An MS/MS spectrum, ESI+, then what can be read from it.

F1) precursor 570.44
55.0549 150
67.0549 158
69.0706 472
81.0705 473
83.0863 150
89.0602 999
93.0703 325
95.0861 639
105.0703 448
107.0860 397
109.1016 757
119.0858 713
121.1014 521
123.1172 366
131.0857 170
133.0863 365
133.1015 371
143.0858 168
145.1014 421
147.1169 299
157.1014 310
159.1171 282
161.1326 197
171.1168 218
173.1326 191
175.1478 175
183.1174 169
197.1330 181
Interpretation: Best ion formula, uncertain: C40H57O2+. What was isolated is the M+1 isotope of that ion. Observed at 517 s.

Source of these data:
Organism or sample type: Euphorbiaceae
Mass spectrometer: Q-Exactive Plus
Study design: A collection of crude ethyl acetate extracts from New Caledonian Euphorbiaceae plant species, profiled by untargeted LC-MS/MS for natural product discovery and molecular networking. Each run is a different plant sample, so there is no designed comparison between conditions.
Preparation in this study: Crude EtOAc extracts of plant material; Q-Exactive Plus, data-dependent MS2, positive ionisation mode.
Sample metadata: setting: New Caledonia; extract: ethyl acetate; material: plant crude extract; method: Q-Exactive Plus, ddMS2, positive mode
Data set: New Caledonian Euphorbiaceae part1
Repository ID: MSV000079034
